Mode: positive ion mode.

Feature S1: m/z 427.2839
(165.0912 9999) C10H13O2+ | (85.0285 3335) C4H5O2+ | (135.1167 2199) C10H15+ | (123.1172 1394) C9H15+ | (95.0852 1341) C7H11+ | (81.0700 1100) C6H9+ | (93.0697 1010) C7H9+ | (119.0854 976) C9H11+ | (109.1010 941) C8H13+ | (205.1225 810) C13H17O2+ | (427.2805 795) C27H39O4+ (precursor) | (121.1011 785) C9H13+ | (145.1014 732) C11H13+ | (107.0859 686) C8H11+ | (177.8060 665) | (177.0907 618) C11H13O2+ | (120.0474 607) | (60.0814 545)
Result: Best ion formula, uncertain: C27H39O4+. (p = 0.82). Elutes at 7.4 min.

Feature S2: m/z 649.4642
(649.4654 9999) C36H66NaO8+ (precursor) | (335.2192 2873) C18H32NaO4+ | (337.2356 2499) C18H34NaO4+ | (155.0100 1970) | (98.9837 745) | (361.8500 622) | (260.8658 561) | (211.0377 541) | (473.1818 520) | (260.8367 509) | (203.8116 500) | (162.0796 482) | (74.8879 474) | (216.1330 472) | (70.8771 449) | (99.8658 449) | (54.0146 404)
Result: Best ion formula, uncertain: C36H66NaO8+. (p = 0.52). Elutes at 6.8 min.

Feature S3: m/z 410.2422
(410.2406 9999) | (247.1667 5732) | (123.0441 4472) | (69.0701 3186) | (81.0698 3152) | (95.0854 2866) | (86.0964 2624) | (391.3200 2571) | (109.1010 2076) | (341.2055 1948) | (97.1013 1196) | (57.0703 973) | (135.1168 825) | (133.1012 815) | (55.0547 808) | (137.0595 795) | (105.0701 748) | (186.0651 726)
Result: Small ions: 135.1168 C10H15+, 133.1012 C10H13+, 123.0441 C7H7O2+, 109.1010 C8H13+, 105.0701 C8H9+, 97.1013 C7H13+, 95.0854 C7H11+, 86.0964 C5H12N+, 81.0698 C6H9+, 69.0701 C5H9+, 57.0703 C4H9+, 55.0547 C4H7+. Often a marker: 86.0964 (leucine or isoleucine immonium); isomers are possible. Elutes at 6.8 min.

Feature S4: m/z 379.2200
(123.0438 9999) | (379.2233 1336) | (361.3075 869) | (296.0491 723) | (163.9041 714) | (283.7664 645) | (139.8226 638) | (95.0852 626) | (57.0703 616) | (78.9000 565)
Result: Small ions: 123.0438 C7H7O2+, 95.0852 C7H11+, 57.0703 C4H9+. Elutes at 7.5 min.

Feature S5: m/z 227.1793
(227.1796 9999) C17H23+ (precursor) | (171.1169 2619) C13H15+ (loss of C4H8) | (90.9767 2356) | (185.1328 1783) C14H17+ (loss of C3H6) | (120.0010 487) | (188.0415 487) | (124.0373 449) | (154.9281 445) | (95.0854 445) C7H11+ (loss of C10H12) | (74.9739 387)
Result: The ion is C17H23+. A better scan would help confirm this. (p = 0.98). Elutes at 7.3 min.

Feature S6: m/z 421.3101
(165.0911 9999) C10H13O2+ | (201.1637 2717) C15H21+ | (205.1225 1782) C13H17O2+ | (95.0855 1422) C7H11+ | (159.1167 1300) C12H15+ | (109.1013 1160) C8H13+ | (421.3087 1056) C29H41O2+ (precursor) | (145.1013 862) C11H13+ | (121.1014 846) C9H13+ | (81.0700 840) C6H9+ | (119.0858 808) C9H11+ | (123.1172 778) C9H15+ | (133.1008 768) C10H13+ | (135.1164 762) C10H15+ | (147.1171 743) C11H15+ | (107.0854 677) C8H11+ | (189.1638 626) C14H21+ | (161.1324 604) C12H17+
Result: Best ion formula, uncertain: C29H41O2+. (p = 0.76). Elutes at 7.4 min.
Possible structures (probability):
- CC(C)=CCCC(C)=CC=CC(C)=CC=CC1(C)CCc2c(C)c(O)c(C)c(C)c2O1 as [M+H]+ (19%)
- COc1cc(C)c(OC)c(CC=C(C)CC(O)C=C(C)CCC=C(C)C(O)CC=C(C)C)c1 as [M+H-2H2O]+ (in silico) (5%)
- CC(=CCCC(C)=CCCC1(C)CCc2c(C)c(O)c(C)c(C)c2O1)CCC=C(CO)CO as [M+H-2H2O]+ (3%)
- not listed (73%)

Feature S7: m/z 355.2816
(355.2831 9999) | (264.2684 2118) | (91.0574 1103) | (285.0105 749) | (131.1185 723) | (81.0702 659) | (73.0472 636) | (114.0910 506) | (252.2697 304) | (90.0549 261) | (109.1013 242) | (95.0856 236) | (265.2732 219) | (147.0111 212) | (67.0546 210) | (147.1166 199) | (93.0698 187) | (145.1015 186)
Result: Best ion formula, uncertain: C21H39O4+. Elutes at 6.8 min.

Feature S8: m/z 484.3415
(484.3422 9999) C30H46NO4+ (precursor) | (224.0919 4934) C11H14NO4+ | (104.1069 1571) C5H14NO+ | (180.0650 831) C9H10NO3+ | (468.4306 474) | (209.8864 468) | (441.2507 405) | (108.0181 368) | (59.9298 334)
Result: Best ion formula, uncertain: C30H46NO4+. (p = 0.60). Elutes at 6.6 min.

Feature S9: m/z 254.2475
(254.2478 9999) C16H32NO+ (precursor) | (83.0855 5122) C6H11+ (loss of C10H21NO) | (69.0701 5068) C5H9+ (loss of C11H23NO) | (97.1011 4375) C7H13+ (loss of C9H19NO) | (219.2110 3955) C16H27+ (loss of H2O + NH3) | (81.0699 3354) C6H9+ (loss of C10H23NO) | (57.0703 3069) C4H9+ (loss of C12H23NO) | (95.0858 2807) C7H11+ (loss of C9H21NO) | (237.2212 2744) C16H29O+ (loss of NH3) | (135.1166 2610) C10H15+ (loss of C6H17NO) | (109.1009 2475) C8H13+ (loss of C8H19NO) | (111.0805 2137) C7H11O+ (loss of C9H21N) | (111.1168 2095) C8H15+ (loss of C8H17NO) | (149.1328 2003) | (100.0757 1908) C5H10NO+ (loss of C11H22) | (107.0854 1732) C8H11+ (loss of C8H21NO) | (114.0914 1689) C6H12NO+ (loss of C10H20) | (71.0857 1629) C5H11+ (loss of C11H21NO)
Result: C16H32NO+; most likely C16H31NO as [M+H]+. No structure assigned. Class: Fatty Acyls. (p = 0.75). Elutes at 7.1 min.

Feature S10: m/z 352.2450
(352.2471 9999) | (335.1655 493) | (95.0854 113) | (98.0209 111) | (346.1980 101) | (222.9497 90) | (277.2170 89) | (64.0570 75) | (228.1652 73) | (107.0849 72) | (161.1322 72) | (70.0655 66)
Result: The ion is C18H35NNaO4+. This ion alone may not settle the call. Elutes at 6.5 min.

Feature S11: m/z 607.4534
(607.4539 9999) C34H64NaO7+ (precursor) | (337.2344 8251) C18H34NaO4+ | (338.2381 726) | (293.2082 651) C16H30NaO3+
Result: Best ion formula, uncertain: C34H64NaO7+. Elutes at 7.2 min.

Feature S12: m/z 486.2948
(443.2532 9999) C21H41NaO6P+ (loss of C2H5N) | (176.9922 3115) C3H7NaO5P+ | (120.9663 781) | (444.2585 608) | (486.2996 579) C23H46NNaO6P+ (precursor) | (425.2428 548) C21H39NaO5P+ (loss of C2H7NO) | (352.1667 532) | (404.4529 506) | (200.9558 455) | (135.9845 433) | (172.1101 420) | (102.8595 374)
Result: Probably LPE O-18:2, C23H46NO6P, as [M+Na]+. (p = 0.88). Elutes at 6.5 min.

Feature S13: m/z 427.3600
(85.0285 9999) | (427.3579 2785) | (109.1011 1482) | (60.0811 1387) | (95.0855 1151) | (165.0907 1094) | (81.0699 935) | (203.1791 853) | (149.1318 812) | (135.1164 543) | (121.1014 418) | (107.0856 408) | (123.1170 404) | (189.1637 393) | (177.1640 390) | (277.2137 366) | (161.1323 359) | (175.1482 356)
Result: Small ions: 149.1318 C11H17+, 135.1164 C10H15+, 109.1011 C8H13+, 95.0855 C7H11+, 85.0285 C4H5O2+, 81.0699 C6H9+, 60.0811 C3H10N+. Often a marker: 85.0285 (the acylcarnitine marker); isomers are possible. Elutes at 7.4 min.

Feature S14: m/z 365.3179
(86.0601 9999) C4H8NO+ | (70.0654 8642) C4H8N+ | (365.3169 7968) C22H41N2O2+ (precursor) | (217.1563 5864) | (347.3427 5327) | (165.1381 2023) C10H17N2+ | (121.1010 1507) C9H13+ | (107.0851 1433) C8H11+ | (68.0085 1326) | (242.8239 1324) | (190.1413 1306) | (241.1978 1255) | (172.0007 1200) | (58.9949 969)
Result: Best ion formula, uncertain: C22H41N2O2+. (p = 0.60). Elutes at 6.7 min.

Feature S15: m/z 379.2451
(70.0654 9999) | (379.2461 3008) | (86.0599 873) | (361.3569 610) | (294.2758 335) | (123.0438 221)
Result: Small ions: 86.0599 C4H8NO+, 70.0654 C4H8N+. Often a marker: 70.0654 (proline immonium); isomers are possible. Elutes at 7.0 min.

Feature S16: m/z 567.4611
(95.0855 9999) C7H11+ | (279.2316 9311) C18H31O2+ | (81.0700 8866) C6H9+ | (109.1011 4963) C8H13+ | (135.1167 4184) C10H15+ | (67.0546 3977) C5H7+ | (121.1011 3899) C9H13+ | (69.0702 3567) C5H9+ | (83.0859 3340) C6H11+ | (97.1010 3239) C7H13+ | (261.2212 3095) C18H29O+ | (123.1167 3020) C9H15+ | (107.0855 2690) C8H11+ | (161.1325 2491) C12H17+ | (133.1011 2359) C10H13+ | (235.2051 2315) C16H27O+ | (93.0697 2198) C7H9+ | (147.1171 2131) C11H15+
Result: Best ion formula, uncertain: C34H63O6+. (p = 0.53). Elutes at 7.2 min.

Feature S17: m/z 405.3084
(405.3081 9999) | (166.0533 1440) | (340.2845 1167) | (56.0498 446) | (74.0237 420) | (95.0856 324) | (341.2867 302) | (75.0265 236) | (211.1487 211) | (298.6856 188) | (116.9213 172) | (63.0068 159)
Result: Small ions: 95.0856 C7H11+, 74.0237 C2H4NO2+, 56.0498 C3H6N+. Elutes at 6.7 min.

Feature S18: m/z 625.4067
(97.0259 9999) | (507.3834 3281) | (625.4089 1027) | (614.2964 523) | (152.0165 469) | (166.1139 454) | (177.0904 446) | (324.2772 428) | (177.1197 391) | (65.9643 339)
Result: Formula candidates: C36H58NaO7+ 0.20. Elutes at 6.7 min.

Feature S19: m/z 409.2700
(169.0260 9999) C4H10O5P+ | (112.9998 8632) CH6O4P+ | (123.0440 2080) C7H7O2+ | (69.0701 1878) C5H9+ | (83.0856 1321) C6H11+ | (124.0471 732) | (390.3096 726) | (57.0703 687) C4H9+ | (95.0854 655) C7H11+ | (97.1013 623) C7H13+ | (81.0700 518) C6H9+ | (123.1165 508) C9H15+ | (71.0858 483) C5H11+ | (57.0340 464) C3H5O+ | (125.1329 414) C9H17+ | (85.1011 405) C6H13+ | (55.0547 373) | (67.0545 314)
Result: C20H42O6P+; most likely C20H41O6P as [M+H]+. No structure assigned. (p = 0.89). Elutes at 7.5 min.
Possible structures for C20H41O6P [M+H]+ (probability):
- CCCCCCCCCCCCCCCC1OCC(COP(=O)(O)OC)O1 (in silico) (19%)
- not listed (81%)

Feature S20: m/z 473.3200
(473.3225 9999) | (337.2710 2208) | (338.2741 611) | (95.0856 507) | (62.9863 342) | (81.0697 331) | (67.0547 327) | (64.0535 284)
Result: Small ions: 95.0856 C7H11+, 81.0697 C6H9+, 67.0547 C5H7+. Elutes at 6.5 min.

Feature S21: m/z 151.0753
(151.0754 9999) C9H11O2+ (precursor) | (123.0804 3166) C8H11O+ (loss of CO) | (95.0854 2401) C7H11+ (loss of C2O2) | (88.0041 1660) | (97.0096 1276) | (67.0545 1006) C5H7+ (loss of C4H4O2) | (81.0700 875) C6H9+ (loss of C3H2O2) | (87.0042 798) | (105.0701 441) C8H9+ (loss of CH2O2) | (115.9644 349) | (107.0855 267) C8H11+ (loss of CO2) | (131.9743 239) | (109.1011 213) | (110.0603 212) | (113.9637 210) | (134.0707 200) | (86.9730 182)
Result: The ion is C9H11O2+. A better scan would help confirm this. (p = 0.97). Elutes at 7.4 min.

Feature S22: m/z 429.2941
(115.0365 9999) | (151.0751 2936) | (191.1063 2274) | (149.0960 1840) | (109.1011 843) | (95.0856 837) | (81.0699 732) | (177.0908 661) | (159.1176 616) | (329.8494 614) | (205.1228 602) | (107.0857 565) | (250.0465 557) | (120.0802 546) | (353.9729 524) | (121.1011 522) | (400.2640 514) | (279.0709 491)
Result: Small ions: 149.0960 C10H13O+, 121.1011 C9H13+, 120.0802 C8H10N+, 109.1011 C8H13+, 107.0857 C8H11+, 95.0856 C7H11+, 81.0699 C6H9+. Elutes at 6.7 min.

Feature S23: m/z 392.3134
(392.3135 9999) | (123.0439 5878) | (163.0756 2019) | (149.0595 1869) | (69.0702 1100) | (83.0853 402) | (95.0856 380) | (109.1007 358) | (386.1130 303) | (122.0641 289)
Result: Small ions: 123.0439 C7H7O2+, 109.1007 C8H13+, 95.0856 C7H11+, 83.0853 C6H11+, 69.0702 C5H9+. Elutes at 7.4 min.

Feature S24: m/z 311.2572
(71.0858 9999) C5H11+ | (99.0803 7499) C6H11O+ | (279.2321 7489) C18H31O2+ (loss of CH4O) | (95.0855 7001) C7H11+ | (147.1167 6205) C11H15+ (loss of C8H20O3) | (81.0699 6201) C6H9+ | (121.1009 4863) C9H13+ (loss of C10H22O3) | (67.0545 4384) C5H7+ | (109.1013 3503) C8H13+ | (280.2335 3217) | (107.0853 2925) C8H11+ | (83.0856 2827) C6H11+ | (79.0544 2734) C6H7+ | (69.0701 2705) C5H9+ | (243.2108 2448) C18H27+ (loss of CH8O3) | (93.0698 2240) C7H9+ | (123.1165 2232) C9H15+ (loss of C10H20O3) | (261.2214 2226) C18H29O+ (loss of CH6O2)
Result: A weak lead: FA 18:2;O methyl ester, C19H34O3, [M+H]+. (p = 0.64). Elutes at 6.6 min.

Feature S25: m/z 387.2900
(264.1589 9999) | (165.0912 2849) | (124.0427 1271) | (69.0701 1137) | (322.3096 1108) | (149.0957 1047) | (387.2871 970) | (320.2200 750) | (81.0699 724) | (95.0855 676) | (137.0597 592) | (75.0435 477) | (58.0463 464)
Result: Best ion formula, uncertain: C25H39O3+. A better scan would help confirm this. Much of the strong signal is not assigned to this ion. Elutes at 7.2 min.

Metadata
Species: Homo sapiens
Mass spectrometer: Q Exactive
Study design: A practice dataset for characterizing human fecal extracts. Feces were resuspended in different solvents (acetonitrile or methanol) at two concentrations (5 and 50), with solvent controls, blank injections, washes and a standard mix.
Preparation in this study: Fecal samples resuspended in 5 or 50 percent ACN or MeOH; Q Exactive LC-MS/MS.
This injection: extract: 50% methanol; material: feces
Project: Fecal characterization test dataset
Repository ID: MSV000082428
